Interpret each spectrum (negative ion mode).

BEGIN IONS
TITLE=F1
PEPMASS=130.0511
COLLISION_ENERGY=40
79.0445 414
88.0407 999 C3H6NO2- (loss of C2H2O)
END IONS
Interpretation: Ion formula C5H8NO3-; adduct and structure open. A better scan would help confirm this. Confidence 0.98. The spectrum may be mixed. tR 2.8 min.

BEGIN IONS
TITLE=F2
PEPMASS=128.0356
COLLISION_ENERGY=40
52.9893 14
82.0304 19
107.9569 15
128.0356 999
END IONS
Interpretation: Ion formula C5H6NO3-; adduct and structure open. tR 2.9 min.

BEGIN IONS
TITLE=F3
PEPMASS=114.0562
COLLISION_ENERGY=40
71.0505 28 C4H7O- (loss of HNCO)
71.0762 16
114.0563 999 precursor
END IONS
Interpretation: Ion formula C5H8NO2-; adduct and structure open. A better scan would help confirm this. Confidence 0.90. tR 3.3 min.

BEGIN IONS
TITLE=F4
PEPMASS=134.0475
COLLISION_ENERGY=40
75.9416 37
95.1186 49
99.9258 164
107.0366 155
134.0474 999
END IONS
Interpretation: Ion formula C5H4N5-; adduct and structure open. tR 3.1 min.

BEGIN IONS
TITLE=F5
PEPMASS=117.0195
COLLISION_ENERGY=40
59.0137 211 C2H3O2- (loss of C2H2O2)
73.0296 905 C3H5O2- (loss of CO2)
99.9258 999
117.0197 330 precursor
END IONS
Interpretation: Ion formula C4H5O4-; adduct and structure open. Confidence 1.00. The spectrum may be mixed. tR 2.7 min.

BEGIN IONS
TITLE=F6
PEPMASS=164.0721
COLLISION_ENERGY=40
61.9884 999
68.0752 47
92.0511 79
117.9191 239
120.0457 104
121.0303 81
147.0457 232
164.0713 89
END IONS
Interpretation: Ion formula C9H10NO2-; adduct and structure open. Much of the strong signal is not assigned to this ion. The spectrum may be mixed. tR 4.0 min.

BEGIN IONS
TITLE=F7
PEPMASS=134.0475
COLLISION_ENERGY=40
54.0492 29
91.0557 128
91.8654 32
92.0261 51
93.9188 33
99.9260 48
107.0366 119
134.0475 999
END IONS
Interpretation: Tentative composition C5H4N5-. A better scan would help confirm this. tR 3.8 min.

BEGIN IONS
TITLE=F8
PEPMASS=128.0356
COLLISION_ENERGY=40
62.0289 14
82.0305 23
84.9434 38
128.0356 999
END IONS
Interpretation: Ion formula C5H6NO3-; adduct and structure open. tR 4.0 min.

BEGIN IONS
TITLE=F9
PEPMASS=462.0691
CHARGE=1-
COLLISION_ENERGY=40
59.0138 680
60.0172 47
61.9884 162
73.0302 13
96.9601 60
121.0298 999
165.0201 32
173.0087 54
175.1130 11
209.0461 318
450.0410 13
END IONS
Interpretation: Ranked ion formulas (unconfirmed): C21H20NO7S2- 0.67. Assuming C21H20NO7S2-: main product ions: 173.0087 C6H5O6-, 121.0298 C7H5O2-, 96.9601 HO4S-, 59.0138 C2H3O2-. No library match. tR 3.1 min.

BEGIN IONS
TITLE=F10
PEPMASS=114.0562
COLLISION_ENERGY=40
71.0141 44 C3H3O2- (loss of C2H5N)
71.0504 14 C4H7O- (loss of HNCO)
81.0041 16
114.0563 999 precursor
END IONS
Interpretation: C5H8NO2-; most likely C5H9NO2 as [M-H]-. No structure assigned. Confidence 0.82. tR 3.9 min.

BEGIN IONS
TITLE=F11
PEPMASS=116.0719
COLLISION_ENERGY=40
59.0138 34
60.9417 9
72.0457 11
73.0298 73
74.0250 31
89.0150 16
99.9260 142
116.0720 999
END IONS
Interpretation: Ion formula C5H10NO2-; adduct and structure open. tR 3.0 min.

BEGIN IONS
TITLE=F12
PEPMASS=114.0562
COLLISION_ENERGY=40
66.0351 19 C4H4N- (loss of CH4O2)
71.0139 21 C3H3O2- (loss of C2H5N)
87.0086 21
114.0563 999 precursor
END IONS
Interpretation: C5H8NO2-; most likely C5H9NO2 as [M-H]-. No structure assigned. Confidence 0.93. tR 2.5 min.
Structure candidates for C5H9NO2 [M-H]-, most likely first: 0.23 Proline, O=C(O)C1CCCN1; 0.11 4-methylazetidine-2-carboxylic acid, CC1CC(C(=O)O)N1; 0.08 3-aminocyclobutane-1-carboxylic acid, NC1CC(C(=O)O)C1; 0.05 1-methylazetidine-2-carboxylic acid, CN1CCC1C(=O)O; 0.03 2-(ethenylamino)propanoic acid, C=CNC(C)C(=O)O; 0.50 other

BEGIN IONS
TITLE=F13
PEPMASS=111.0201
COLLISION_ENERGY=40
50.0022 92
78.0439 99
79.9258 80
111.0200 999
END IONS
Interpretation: Ion formula C4H3N2O2-; adduct and structure open. tR 3.1 min.

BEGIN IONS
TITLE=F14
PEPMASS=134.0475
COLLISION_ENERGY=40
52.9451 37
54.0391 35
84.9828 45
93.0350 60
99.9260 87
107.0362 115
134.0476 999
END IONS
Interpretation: Ion formula C5H4N5-; adduct and structure open. tR 3.4 min.

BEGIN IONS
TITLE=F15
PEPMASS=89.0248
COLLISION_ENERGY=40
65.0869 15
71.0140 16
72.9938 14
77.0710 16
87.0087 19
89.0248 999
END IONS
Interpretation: Ion formula C3H5O3-; adduct and structure open. May be an in-source fragment. tR 3.8 min.

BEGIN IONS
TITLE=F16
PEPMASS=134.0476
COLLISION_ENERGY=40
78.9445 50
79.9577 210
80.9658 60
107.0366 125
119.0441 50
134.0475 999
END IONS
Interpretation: Ion formula C5H4N5-; adduct and structure open. tR 3.6 min.

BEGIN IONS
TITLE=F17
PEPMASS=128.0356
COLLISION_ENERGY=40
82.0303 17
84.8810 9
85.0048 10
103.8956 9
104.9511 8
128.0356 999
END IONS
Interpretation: Ion formula C5H6NO3-; adduct and structure open. tR 3.3 min.

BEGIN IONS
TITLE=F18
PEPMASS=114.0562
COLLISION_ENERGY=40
72.0091 20 C2H2NO2- (loss of C3H6)
76.0363 16
114.0562 999 precursor
END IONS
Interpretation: Ion formula C5H8NO2-; adduct and structure open. A better scan would help confirm this. Confidence 0.92. tR 2.7 min.
Structure candidates for C5H9NO2 [M-H]-, most likely first: 0.11 2-methylprop-2-enylcarbamic acid, C=C(C)CNC(=O)O; 0.04 N-Allylglycine, C=CCNCC(=O)O; 0.03 5-(hydroxymethyl)pyrrolidin-2-one, O=C1CCC(CO)N1; 0.82 other

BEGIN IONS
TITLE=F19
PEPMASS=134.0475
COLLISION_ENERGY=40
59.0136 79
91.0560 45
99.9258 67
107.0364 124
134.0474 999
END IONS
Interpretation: Ion formula C5H4N5-; adduct and structure open. tR 2.7 min.

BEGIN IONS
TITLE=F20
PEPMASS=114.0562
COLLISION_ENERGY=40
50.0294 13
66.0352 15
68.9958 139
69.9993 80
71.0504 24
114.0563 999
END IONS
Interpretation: Ion formula C5H8NO2-; adduct and structure open. tR 3.5 min.

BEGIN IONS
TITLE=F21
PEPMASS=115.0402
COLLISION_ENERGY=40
69.8966 176
71.0138 294 C3H3O2- (loss of C2H4O)
71.0471 147
71.0503 999 C4H7O- (loss of CO2)
74.0251 190
97.9316 271
106.9881 155
115.0401 704 precursor
END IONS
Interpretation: Tentative composition C5H7O3-. Confidence 0.89. The spectrum may be mixed. tR 2.5 min.

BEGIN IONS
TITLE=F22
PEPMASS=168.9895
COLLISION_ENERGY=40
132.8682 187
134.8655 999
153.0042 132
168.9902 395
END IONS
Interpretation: Reads as inorganic or metal-containing ion. A better scan would help confirm this. Confidence 0.78. tR 2.9 min.

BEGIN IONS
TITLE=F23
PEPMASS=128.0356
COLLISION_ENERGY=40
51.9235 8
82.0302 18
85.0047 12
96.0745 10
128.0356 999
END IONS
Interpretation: Ion formula C5H6NO3-; adduct and structure open. tR 3.0 min.

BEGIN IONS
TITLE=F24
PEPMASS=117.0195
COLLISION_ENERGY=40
59.0137 265 C2H3O2- (loss of C2H2O2)
73.0297 913 C3H5O2- (loss of CO2)
77.9016 76
88.0273 99
99.9260 999
117.0197 349 precursor
END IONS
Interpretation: Ion formula C4H5O4-; adduct and structure open. A better scan would help confirm this. Confidence 0.98. The spectrum may be mixed. tR 2.5 min.

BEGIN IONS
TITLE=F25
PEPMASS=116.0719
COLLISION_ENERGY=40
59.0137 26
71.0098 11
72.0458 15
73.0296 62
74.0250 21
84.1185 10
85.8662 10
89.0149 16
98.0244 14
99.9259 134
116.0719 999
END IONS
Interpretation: Ion formula C5H10NO2-; adduct and structure open. tR 2.6 min.

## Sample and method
Organism: Mus musculus
Mass spectrometer: Thermo Q Exactive Plus Orbitrap
Sample metadata: genotype: wild type; time: 16 hours; dose: 20 ng/mL; material: bone marrow-derived macrophages; treatment: IL-4; chromatography: HILIC; XBridge Amide (100 x 4.6mm, 3.5um)
Study: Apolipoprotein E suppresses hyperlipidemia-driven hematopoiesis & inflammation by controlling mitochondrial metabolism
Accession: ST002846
